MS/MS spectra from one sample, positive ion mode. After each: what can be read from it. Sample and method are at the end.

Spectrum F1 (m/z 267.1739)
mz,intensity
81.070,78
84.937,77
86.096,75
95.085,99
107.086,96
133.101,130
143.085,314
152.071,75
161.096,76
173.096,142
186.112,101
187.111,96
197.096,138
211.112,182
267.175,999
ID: Losses from the precursor: C4H8 to 211.112. Low-mass fragments fit 143.085 C11H11+, 133.101 C10H13+, 107.086 C8H11+, 95.085 C7H11+, 86.096 C5H12N+, 81.070 C6H9+. Often a marker: 86.096 (leucine or isoleucine immonium); isomers are possible. RT = 200 s

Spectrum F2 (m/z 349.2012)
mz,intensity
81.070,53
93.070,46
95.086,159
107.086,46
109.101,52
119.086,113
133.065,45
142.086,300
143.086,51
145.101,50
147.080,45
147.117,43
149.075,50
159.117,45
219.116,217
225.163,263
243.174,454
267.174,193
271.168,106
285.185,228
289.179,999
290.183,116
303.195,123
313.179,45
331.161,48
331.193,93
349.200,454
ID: Losses from the precursor: CH2O2 to 303.195, C2H4O2 to 289.179, CH2O2 + H2O to 285.185. Assigned ions: 289.179 C18H25O3+, 243.174 C17H23O+, 225.163 C17H21+. Likely formula C20H28O5 ([M+H]+, ion C20H29O5+). RT = 201 s.
Candidates for C20H28O5 [M+H]+, with the chance of each: CC(=O)OC1CCC2(C)C(C1)CC1OC3OC(=O)C4(C)CCC2C1C34 (5%); Gibberellin A53, C=C1CC23CC1(O)CCC2C1(C)CCCC(C)(C(=O)O)C1C3C(=O)O (5%); other (90%)

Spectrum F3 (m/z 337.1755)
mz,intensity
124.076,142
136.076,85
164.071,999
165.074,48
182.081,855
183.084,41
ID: Likely formula C17H24N2O5 ([M+H]+, ion C17H25N2O5+). This scan alone may not settle the call. RT = 202 s

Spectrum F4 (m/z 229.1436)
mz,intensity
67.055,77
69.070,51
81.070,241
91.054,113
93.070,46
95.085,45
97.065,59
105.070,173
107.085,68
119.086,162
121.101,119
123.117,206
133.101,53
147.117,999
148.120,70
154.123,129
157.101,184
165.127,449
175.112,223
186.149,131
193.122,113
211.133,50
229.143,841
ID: Losses from the precursor: 2 H2O to 193.122, 3 H2O to 175.112, CH2O2 + H2O to 165.127. Probably FA 12:2;O2, C12H20O4, as [M+H]+. RT = 202 s

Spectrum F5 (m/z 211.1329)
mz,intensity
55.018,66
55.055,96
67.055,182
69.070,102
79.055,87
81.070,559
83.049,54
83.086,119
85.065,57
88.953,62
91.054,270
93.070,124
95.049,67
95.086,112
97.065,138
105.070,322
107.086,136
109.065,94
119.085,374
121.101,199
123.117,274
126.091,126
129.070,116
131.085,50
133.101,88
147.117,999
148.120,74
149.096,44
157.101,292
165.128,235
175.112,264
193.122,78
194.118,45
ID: Losses from the precursor: 2 H2O to 175.112, CH2O2 to 165.128, 3 H2O to 157.101, CH2O2 + H2O to 147.117. Assigned ions: 147.117 C11H15+, 119.085 C9H11+, 81.070 C6H9+. Tentatively the lipid FA 12:2;O2 (C12H20O4, [M+H-H2O]+). RT = 202 s

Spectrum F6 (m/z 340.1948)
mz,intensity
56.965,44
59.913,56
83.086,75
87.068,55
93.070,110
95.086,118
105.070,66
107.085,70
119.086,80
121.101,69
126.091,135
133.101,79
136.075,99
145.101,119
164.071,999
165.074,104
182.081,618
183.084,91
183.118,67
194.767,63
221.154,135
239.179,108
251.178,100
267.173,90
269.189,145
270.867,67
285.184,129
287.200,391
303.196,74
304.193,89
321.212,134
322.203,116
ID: Low-mass fragments fit 145.101 C11H13+, 133.101 C10H13+, 126.091 C7H12NO+, 119.086 C9H11+, 107.085 C8H11+, 95.086 C7H11+, 93.070 C7H9+, 83.086 C6H11+. RT = 203 s

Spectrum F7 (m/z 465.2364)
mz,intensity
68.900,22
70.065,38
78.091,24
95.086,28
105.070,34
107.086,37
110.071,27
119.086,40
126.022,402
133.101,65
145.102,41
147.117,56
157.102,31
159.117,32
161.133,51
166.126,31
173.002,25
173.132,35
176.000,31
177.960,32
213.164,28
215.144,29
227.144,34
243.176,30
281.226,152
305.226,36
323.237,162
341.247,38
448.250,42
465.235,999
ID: Likely formula C25H34N2O5 ([M+Na]+, ion C25H34N2NaO5+). Another ion of the same compound would help confirm this. RT = 203 s

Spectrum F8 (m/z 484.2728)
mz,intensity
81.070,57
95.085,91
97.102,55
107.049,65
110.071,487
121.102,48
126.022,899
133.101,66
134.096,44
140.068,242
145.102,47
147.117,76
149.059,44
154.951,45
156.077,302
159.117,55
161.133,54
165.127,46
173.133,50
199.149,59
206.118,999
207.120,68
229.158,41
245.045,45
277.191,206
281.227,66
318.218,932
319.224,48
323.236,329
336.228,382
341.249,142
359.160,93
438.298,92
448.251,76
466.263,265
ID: Losses from the precursor: H2O to 466.263. Ion formula probably C25H42NO6S+. RT = 206 s

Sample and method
Species: Mus musculus
Acquired on: Q Exactive
Preparation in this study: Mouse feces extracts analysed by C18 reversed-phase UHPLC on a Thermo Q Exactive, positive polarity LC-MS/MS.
Medium: low-fat diet
Material: feces
Genotype: wild type
Dataset: SEED - Fpr1
